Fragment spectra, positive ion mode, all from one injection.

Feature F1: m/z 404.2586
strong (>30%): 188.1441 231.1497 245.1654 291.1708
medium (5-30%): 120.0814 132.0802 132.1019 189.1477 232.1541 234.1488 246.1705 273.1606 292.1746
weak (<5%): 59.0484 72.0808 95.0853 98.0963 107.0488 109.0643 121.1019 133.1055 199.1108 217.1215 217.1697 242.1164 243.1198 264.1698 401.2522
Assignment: Small ions: 120.0814 C8H10N+. Candidate ion formulas, none certain: C22H34N3O4+ 0.25. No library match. Retention 27.3 min.

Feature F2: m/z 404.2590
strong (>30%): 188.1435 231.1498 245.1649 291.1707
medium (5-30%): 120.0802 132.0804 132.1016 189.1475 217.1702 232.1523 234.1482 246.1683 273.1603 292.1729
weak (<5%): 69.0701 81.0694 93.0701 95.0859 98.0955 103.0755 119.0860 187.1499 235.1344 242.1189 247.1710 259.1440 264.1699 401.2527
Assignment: Small ions: 132.0804 C9H10N+, 120.0802 C8H10N+. Candidate ion formulas, none certain: C22H34N3O4+ 0.20. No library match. Retention 27.3 min.

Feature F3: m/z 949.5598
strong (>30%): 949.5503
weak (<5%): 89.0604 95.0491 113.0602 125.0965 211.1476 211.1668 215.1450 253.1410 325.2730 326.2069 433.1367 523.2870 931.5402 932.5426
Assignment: Losses from the precursor: H2O to 931.5402. Small ions: 89.0604 C4H9O2+. Often a marker: 89.0604 (polyethylene glycol unit); isomers are possible. Formula: undetermined. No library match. Retention 27.4 min.

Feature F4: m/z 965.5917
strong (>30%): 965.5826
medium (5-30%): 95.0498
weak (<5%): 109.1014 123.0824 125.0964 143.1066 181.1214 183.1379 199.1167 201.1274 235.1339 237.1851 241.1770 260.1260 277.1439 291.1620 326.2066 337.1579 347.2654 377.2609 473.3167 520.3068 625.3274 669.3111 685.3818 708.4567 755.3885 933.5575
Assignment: Tentative composition C52H85O16+. Retention 27.6 min.
Peaks: 95.0498: C6H7O+; 109.1014: C8H13+; 125.0964: C8H13O+; 143.1066: C8H15O2+; 181.1214: C11H17O2+; 183.1379: C11H19O2+; 201.1274: C14H17O+; 235.1339: C14H19O3+; 237.1851: C15H25O2+; 277.1439: C16H21O4+; 326.2066: C18H30O5+•; 337.1579: C25H21O+; 669.3111: C33H49O14+; 685.3818: C35H57O13+; 708.4567: C43H64O8+•; 755.3885: C38H59O15+; 933.5575: C51H81O15+ (loss of CH4O); 965.5826: C52H85O16+ precursor

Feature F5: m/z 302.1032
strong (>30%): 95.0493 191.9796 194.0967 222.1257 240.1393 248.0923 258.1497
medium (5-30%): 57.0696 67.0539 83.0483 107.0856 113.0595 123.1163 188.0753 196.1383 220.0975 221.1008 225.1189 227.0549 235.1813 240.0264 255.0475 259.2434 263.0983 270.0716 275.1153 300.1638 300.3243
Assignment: Small ions: 123.1163 C9H15+, 107.0856 C8H11+, 67.0539 C5H7+, 57.0696 C4H9+. Formula: undetermined. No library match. Retention 27.6 min.

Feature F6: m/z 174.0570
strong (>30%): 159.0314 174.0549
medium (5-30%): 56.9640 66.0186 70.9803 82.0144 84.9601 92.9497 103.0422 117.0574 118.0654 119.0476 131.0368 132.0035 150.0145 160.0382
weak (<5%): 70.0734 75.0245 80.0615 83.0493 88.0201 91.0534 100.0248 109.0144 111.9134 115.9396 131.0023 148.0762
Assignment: Likely formula C10H7NO2 ([M+H]+, ion C10H8NO2+). Retention 27.7 min.
Peaks: 91.0534: C7H7+ (loss of C3HNO2); 103.0422: C7H5N+•; 118.0654: C8H8N+ (loss of C2O2); 131.0368: C8H5NO+•; 159.0314: C9H5NO2+•; 174.0549: C10H8NO2+ precursor

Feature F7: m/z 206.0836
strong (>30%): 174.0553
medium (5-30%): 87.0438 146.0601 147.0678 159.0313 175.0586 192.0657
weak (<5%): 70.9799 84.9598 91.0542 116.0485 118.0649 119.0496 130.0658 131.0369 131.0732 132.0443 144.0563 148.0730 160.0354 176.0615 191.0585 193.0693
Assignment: Likely formula C11H11NO3 ([M+H]+, ion C11H12NO3+). Retention 27.7 min.
Peaks: 87.0438: C4H7O2+; 146.0601: C9H8NO+ (loss of C2H4O2); 147.0678: C9H9NO+•; 159.0313: C9H5NO2+•; 174.0553: C10H8NO2+ (loss of CH4O); 192.0657: C10H10NO3+ (loss of CH2)

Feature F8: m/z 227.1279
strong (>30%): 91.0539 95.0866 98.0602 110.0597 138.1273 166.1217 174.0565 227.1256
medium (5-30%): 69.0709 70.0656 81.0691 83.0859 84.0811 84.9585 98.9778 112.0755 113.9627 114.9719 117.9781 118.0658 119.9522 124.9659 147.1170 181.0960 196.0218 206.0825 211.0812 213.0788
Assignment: Losses from the precursor: C6H10O4 to 81.0691. Small ions: 147.1170 C11H15+, 118.0658 C8H8N+, 95.0866 C7H11+, 91.0539 C7H7+, 84.0811 C5H10N+, 83.0859 C6H11+, 70.0656 C4H8N+, 69.0709 C5H9+. Often a marker: 91.0539 (benzyl or tropylium), 70.0656 (proline immonium); isomers are possible. Formula: undetermined. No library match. Retention 27.7 min.

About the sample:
Organism: Nocardia
MS platform: maXis
Preparation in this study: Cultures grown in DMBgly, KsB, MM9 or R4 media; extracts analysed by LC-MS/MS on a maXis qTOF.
This injection: medium: MM9; strain: IFM0406
Project: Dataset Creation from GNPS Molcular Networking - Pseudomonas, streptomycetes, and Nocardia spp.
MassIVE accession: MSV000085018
